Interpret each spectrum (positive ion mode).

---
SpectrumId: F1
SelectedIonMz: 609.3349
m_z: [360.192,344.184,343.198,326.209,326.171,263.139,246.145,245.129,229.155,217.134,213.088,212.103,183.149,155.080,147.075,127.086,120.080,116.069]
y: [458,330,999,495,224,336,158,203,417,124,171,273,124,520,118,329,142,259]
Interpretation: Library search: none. No confident formula. Small ions: 116.069 C5H10NO2+. Elutes at 317 s.

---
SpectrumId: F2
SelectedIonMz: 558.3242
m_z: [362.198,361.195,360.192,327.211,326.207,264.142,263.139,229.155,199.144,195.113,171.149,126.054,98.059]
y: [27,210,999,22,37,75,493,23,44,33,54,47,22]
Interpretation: Tentatively CC(C)C(N)C(=O)NC(C(=O)N1CCCC1C(=O)N1CCCC1C(=O)NC(Cc1ccccc1)C(=O)O)C(C)C or a related isomer (C29H43N5O6, [M+H]+). Likely class: Polypeptides. Elutes at 318 s.
Ranked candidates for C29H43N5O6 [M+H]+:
0.70 CC(C)C(N)C(=O)NC(C(=O)N1CCCC1C(=O)N1CCCC1C(=O)NC(Cc1ccccc1)C(=O)O)C(C)C
0.30 other
Peak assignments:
126.054 C6H8NO2+
171.149 C9H19N2O+
199.144 C10H19N2O2+
360.192 C19H26N3O4+

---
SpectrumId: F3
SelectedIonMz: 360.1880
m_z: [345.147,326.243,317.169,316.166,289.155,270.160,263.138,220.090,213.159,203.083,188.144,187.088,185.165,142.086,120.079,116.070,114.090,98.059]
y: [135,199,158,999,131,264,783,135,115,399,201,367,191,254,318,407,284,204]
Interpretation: Reads as metal adduct ion. Elutes at 319 s.

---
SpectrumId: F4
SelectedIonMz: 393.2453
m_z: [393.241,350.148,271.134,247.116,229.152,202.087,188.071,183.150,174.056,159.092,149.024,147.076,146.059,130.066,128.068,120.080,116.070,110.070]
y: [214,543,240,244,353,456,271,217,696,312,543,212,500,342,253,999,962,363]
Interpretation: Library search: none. No confident formula. Small ions: 116.070 C5H10NO2+. Elutes at 323 s.

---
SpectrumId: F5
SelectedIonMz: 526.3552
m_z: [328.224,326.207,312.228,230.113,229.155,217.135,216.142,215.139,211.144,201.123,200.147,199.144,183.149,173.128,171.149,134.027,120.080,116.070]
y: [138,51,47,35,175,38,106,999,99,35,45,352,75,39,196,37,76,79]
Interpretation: C26H48N5O6+; most likely C26H47N5O6 as [M+H]+. No structure assigned. Elutes at 325 s.
Peak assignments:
116.070 C5H10NO2+
171.149 C9H19N2O+
183.149 C10H19N2O+
199.144 C10H19N2O2+
211.144 C11H19N2O2+
215.139 C10H19N2O3+
312.228 C16H30N3O3+
326.207 C16H28N3O4+
328.224 C16H30N3O4+

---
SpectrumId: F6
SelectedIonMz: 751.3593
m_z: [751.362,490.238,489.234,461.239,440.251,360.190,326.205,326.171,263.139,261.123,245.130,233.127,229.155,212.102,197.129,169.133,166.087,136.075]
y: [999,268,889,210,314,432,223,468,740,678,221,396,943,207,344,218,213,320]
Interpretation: Likely CC(C)C(NC(=O)C1CCCN1C(=O)C(N)Cc1ccc(O)cc1)C(=O)NC(CCC(=O)O)C(=O)N1CCCC1C(=O)NC(Cc1ccccc1)C(=O)O or a close isomer (C38H50N6O10, [M+H]+). Likely class: Carboxylic acids and derivatives. A better scan would help confirm this. Elutes at 325 s.
Ranked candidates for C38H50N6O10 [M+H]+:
0.72 CC(C)C(NC(=O)C1CCCN1C(=O)C(N)Cc1ccc(O)cc1)C(=O)NC(CCC(=O)O)C(=O)N1CCCC1C(=O)NC(Cc1ccccc1)C(=O)O
0.28 other
Peak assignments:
136.075 C8H10NO+
166.087 C9H12NO2+
169.133 C9H17N2O+
197.129 C10H17N2O2+
212.102 C9H14N3O3+
229.155 C11H21N2O3+
233.127 C13H17N2O2+
261.123 C14H17N2O3+
751.362 C38H51N6O10+ (precursor)

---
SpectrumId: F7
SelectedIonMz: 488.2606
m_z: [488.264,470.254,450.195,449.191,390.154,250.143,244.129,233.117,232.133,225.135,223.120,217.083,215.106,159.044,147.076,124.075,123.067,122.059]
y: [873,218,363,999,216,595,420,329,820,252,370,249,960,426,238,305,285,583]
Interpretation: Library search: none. No confident formula. Mass differences fit H2O to 470.254. Elutes at 326 s.

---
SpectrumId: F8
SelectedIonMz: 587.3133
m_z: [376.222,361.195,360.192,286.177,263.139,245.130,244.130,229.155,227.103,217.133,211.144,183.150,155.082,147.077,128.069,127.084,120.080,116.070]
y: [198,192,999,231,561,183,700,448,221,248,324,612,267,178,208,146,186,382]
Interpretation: C29H43N6O7+; most likely C29H42N6O7 as [M+H]+. No structure assigned. Likely class: Polypeptides. A better scan would help confirm this. Elutes at 326 s.
Ranked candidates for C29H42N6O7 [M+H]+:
0.10 CC(C)CC(NC(=O)C1CCCN1C(=O)C(Cc1ccccc1)NC(=O)C1CCCN1C(=O)CN)C(=O)NCC(=O)O (in silico)
0.05 CCC(C)C(NC(=O)C1CCCN1C(=O)C(Cc1ccccc1)NC(=O)C1CCCN1C(=O)CN)C(=O)NCC(=O)O (in silico)
0.85 other
Peak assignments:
116.070 C5H10NO2+
128.069 C6H10NO2+
147.077 C5H11N2O3+
155.082 C7H11N2O2+
183.150 C10H19N2O+
217.133 C13H17N2O+

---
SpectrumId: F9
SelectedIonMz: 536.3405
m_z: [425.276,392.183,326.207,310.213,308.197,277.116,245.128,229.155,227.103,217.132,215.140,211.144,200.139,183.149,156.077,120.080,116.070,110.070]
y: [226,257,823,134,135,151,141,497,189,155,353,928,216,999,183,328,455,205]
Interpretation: Tentatively CCC(C)C(NC(=O)C1CCCN1C(=O)C(CC(C)C)NC(=O)C1CCCN1)C(=O)N1CCCC1C(=O)O or a related isomer (C27H45N5O6, [M+H]+). Elutes at 328 s.
Ranked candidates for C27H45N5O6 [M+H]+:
0.15 CCC(C)C(NC(=O)C1CCCN1C(=O)C(CC(C)C)NC(=O)C1CCCN1)C(=O)N1CCCC1C(=O)O
0.85 other
Peak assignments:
110.070 C5H8N3+
116.070 C5H10NO2+
156.077 C6H10N3O2+
183.149 C10H19N2O+
200.139 C9H18N3O2+
211.144 C11H19N2O2+
217.132 C13H17N2O+
229.155 C11H21N2O3+
277.116 C14H17N2O4+
308.197 C16H26N3O3+
392.183 C19H26N3O6+

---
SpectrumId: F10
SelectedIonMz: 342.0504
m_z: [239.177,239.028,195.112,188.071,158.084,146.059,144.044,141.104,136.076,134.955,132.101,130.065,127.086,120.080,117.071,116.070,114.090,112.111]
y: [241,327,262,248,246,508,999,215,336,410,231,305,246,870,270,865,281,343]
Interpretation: Tentative composition C16H12N3O4S+. A better scan would help confirm this. Elutes at 331 s.

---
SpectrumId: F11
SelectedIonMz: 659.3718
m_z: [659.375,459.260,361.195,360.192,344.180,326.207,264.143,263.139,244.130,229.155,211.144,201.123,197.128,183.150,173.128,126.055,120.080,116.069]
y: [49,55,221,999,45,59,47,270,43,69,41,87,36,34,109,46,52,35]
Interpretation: C33H51N6O8+; most likely C33H50N6O8 as [M+H]+. No structure assigned. Likely class: Polypeptides. Elutes at 332 s.
Peak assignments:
126.055 C6H8NO2+
173.128 C8H17N2O2+
201.123 C9H17N2O3+
211.144 C11H19N2O2+
459.260 C24H35N4O5+

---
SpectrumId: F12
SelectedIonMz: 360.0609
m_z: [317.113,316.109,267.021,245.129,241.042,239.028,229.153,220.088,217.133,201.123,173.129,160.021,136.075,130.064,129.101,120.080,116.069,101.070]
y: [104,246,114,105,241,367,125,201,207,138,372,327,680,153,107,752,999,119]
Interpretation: Composition C16H14N3O5S+; not identified further. A better scan would help confirm this. Elutes at 332 s.

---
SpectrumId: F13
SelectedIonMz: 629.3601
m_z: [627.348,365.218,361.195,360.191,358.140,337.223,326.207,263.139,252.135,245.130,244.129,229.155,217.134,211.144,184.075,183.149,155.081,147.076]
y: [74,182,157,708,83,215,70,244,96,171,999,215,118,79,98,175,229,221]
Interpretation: C32H49N6O7+; most likely C32H48N6O7 as [M+H]+. No structure assigned. Elutes at 333 s.
Peak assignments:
147.076 C5H11N2O3+
155.081 C7H11N2O2+
183.149 C10H19N2O+
184.075 C12H10NO+
211.144 C11H19N2O2+
217.134 C13H17N2O+
244.129 C10H18N3O4+
358.140 C18H20N3O5+

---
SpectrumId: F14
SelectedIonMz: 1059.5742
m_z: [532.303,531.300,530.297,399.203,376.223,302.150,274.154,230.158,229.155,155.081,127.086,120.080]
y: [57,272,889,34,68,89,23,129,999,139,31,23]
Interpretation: Composition C54H79N10O12+; not identified further. Elutes at 335 s.

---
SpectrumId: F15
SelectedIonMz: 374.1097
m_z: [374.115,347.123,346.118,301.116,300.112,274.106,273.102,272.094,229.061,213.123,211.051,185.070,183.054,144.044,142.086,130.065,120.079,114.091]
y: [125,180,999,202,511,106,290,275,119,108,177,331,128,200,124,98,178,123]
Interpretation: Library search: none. Candidate ion formulas, none certain: C21H16N3O4+ (score 0.17, explains 88%). Mass differences fit C2H2O3 to 300.112. Elutes at 336 s.

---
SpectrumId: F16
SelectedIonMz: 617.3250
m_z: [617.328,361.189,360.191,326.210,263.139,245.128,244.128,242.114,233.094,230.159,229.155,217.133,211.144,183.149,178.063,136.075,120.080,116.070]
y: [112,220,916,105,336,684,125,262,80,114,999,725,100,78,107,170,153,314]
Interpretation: C30H45N6O8+; most likely C30H44N6O8 as [M+H]+. No structure assigned. Elutes at 337 s.
Peak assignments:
116.070 C5H10NO2+
136.075 C8H10NO+
178.063 C13H8N+
183.149 C10H19N2O+
217.133 C13H17N2O+
233.094 C17H13O+
244.128 C10H18N3O4+
245.128 C14H17N2O2+
326.210 C21H28NO2+
617.328 C30H45N6O8+ (precursor)

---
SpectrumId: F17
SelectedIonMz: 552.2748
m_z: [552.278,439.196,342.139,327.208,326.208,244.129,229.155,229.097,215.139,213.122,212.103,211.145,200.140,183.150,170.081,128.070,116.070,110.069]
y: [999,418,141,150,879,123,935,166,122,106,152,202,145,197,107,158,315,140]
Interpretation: C27H39N5NaO6+; most likely C27H39N5O6 as [M+Na]+. No structure assigned. Likely class: Polypeptides. This ion alone may not settle the call. Elutes at 338 s.
Peak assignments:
116.070 C5H10NO2+
128.070 C6H10NO2+
170.081 C8H12NO3+
183.150 C10H19N2O+
552.278 C27H39N5NaO6+ (precursor)

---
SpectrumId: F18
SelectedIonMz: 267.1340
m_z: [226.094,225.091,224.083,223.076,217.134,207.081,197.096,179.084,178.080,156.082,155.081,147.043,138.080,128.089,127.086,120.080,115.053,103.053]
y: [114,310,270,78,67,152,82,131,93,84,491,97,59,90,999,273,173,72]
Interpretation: Reads as calcium adduct ion (CaC9H25NO5+). Elutes at 338 s.

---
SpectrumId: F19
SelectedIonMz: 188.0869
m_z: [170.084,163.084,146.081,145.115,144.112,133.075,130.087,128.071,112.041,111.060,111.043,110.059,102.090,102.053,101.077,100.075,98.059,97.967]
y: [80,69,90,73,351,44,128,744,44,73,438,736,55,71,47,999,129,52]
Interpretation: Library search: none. No confident formula. Elutes at 340 s.

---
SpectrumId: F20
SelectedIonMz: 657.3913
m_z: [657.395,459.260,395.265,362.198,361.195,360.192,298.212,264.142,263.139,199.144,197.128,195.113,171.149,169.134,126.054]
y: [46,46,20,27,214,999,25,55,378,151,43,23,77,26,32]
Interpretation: Likely CC(C)C(N)C(=O)NC(C(=O)NC(C(=O)N1CCCC1C(=O)N1CCCC1C(=O)NC(Cc1ccccc1)C(=O)O)C(C)C)C(C)C or a close isomer (C34H52N6O7, [M+H]+). Likely class: Polypeptides. Elutes at 341 s.
Ranked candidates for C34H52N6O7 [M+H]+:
0.72 CC(C)C(N)C(=O)NC(C(=O)NC(C(=O)N1CCCC1C(=O)N1CCCC1C(=O)NC(Cc1ccccc1)C(=O)O)C(C)C)C(C)C
0.28 other
Peak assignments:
171.149 C9H19N2O+
197.128 C10H17N2O2+
199.144 C10H19N2O2+
459.260 C24H35N4O5+
657.395 C34H53N6O7+ (precursor)

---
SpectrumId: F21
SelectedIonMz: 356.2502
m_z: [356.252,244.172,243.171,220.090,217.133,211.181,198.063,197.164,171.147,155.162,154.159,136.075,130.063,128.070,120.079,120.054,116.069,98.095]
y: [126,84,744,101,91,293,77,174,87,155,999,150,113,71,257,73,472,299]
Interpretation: C18H34N3O4+; most likely C18H33N3O4 as [M+H]+. No structure assigned. Likely class: Carboxylic acids and derivatives. A better scan would help confirm this. Elutes at 342 s.
Peak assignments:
98.095 C6H12N+
116.069 C5H10NO2+
120.054 C6H6N3+
128.070 C6H10NO2+
130.063 C9H8N+
136.075 C8H10NO+
154.159 C10H20N+
171.147 C9H19N2O+
197.164 C11H21N2O+
211.181 C12H23N2O+
356.252 C18H34N3O4+ (precursor)

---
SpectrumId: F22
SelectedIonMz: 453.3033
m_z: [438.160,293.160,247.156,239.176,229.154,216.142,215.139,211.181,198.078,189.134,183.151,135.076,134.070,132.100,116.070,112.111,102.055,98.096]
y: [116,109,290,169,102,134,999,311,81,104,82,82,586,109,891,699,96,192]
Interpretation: Tentative composition C23H41N4O5+. A better scan would help confirm this. Elutes at 344 s.
Peak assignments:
98.096 C6H12N+
102.055 C4H8NO2+
112.111 C7H14N+
116.070 C5H10NO2+
132.100 C6H14NO2+
134.070 C7H8N3+
189.134 C7H17N4O2+
211.181 C12H23N2O+
215.139 C10H19N2O3+
229.154 C11H21N2O3+
247.156 C13H19N4O+
293.160 C14H21N4O3+

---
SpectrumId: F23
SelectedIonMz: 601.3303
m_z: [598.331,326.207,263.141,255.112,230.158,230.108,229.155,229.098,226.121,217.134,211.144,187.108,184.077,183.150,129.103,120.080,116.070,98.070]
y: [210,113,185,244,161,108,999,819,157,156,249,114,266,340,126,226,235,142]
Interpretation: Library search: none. No confident formula. Small ions: 129.103 C6H13N2O+, 116.070 C5H10NO2+. Elutes at 344 s.

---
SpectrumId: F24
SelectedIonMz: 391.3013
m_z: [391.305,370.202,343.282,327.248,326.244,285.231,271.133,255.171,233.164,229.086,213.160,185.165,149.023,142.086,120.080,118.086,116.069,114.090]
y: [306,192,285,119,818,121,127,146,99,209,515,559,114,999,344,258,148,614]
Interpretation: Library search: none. No confident formula. Small ions: 118.086 C5H12NO2+, 116.069 C5H10NO2+. Elutes at 346 s.

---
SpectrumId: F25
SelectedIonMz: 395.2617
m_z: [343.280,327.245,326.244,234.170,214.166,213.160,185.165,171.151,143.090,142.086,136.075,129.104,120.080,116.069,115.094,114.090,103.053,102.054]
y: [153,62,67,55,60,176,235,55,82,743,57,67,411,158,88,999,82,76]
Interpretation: Tentative composition C20H35N4O4+. Elutes at 347 s.
Peak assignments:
102.054 C4H8NO2+
103.053 C8H7+
114.090 C6H12NO+
116.069 C5H10NO2+
136.075 C8H10NO+
142.086 C7H12NO2+
185.165 C10H21N2O+
213.160 C11H21N2O2+
234.170 C11H24NO4+
326.244 C17H32N3O3+

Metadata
Organism: Photorhabdus or Xenorhabdus
MS platform: impact
Preparation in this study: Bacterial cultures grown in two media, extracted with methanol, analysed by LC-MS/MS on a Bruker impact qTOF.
Sample: extract: methanol; material: bacterial culture extract; method: Bruker impact qTOF LC-MS/MS
Data set: PhotoXeno Thai screen
Keywords: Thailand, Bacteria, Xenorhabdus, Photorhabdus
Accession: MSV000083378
